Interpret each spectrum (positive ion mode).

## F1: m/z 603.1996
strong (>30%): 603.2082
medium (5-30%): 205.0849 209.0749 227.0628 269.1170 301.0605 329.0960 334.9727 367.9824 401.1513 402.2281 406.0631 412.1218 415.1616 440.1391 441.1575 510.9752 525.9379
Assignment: Ion formula probably C28H36NaO13+. This scan alone may not settle the call. Elutes at 3.2 min.

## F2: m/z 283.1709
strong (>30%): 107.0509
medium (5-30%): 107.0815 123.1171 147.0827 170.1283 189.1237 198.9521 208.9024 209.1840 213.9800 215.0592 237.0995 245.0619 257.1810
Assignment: The ion is C19H23O2+. This scan alone may not settle the call. Much of the strong signal is not assigned to this ion. Elutes at 4.5 min.

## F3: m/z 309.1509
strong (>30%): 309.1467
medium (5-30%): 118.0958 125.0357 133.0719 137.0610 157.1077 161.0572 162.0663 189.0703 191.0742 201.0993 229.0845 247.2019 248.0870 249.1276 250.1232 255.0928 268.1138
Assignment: The ion is C20H21O3+. This scan alone may not settle the call. Elutes at 4.9 min.

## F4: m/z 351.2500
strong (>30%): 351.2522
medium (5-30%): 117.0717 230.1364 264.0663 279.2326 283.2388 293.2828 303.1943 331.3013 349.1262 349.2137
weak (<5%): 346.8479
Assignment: The ion is C19H36NaO4+. This ion alone may not settle the call. Elutes at 6.7 min.

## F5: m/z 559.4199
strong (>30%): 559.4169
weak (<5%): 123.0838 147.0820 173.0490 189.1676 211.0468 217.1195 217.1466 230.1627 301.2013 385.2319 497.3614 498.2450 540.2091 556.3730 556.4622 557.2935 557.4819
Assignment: Ion formula probably C29H60NaO8+. This ion alone may not settle the call. Elutes at 7.5 min.

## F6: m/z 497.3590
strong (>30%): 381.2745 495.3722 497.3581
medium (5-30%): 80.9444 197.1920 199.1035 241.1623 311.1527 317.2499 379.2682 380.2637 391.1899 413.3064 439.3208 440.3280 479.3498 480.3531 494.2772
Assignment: Neutral losses: H2O to 479.3498. Elutes at 7.7 min.

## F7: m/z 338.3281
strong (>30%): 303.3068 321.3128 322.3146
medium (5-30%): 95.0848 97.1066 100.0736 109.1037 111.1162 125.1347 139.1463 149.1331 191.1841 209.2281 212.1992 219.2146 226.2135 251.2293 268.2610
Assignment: Small ions: 111.1162 C8H15+. Elutes at 8.3 min.

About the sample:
Organism: Homo sapiens
Instrument: maXis
Preparation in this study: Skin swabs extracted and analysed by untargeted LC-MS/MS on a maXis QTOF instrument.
Material: skin swab
Clinical group: healthy
Study: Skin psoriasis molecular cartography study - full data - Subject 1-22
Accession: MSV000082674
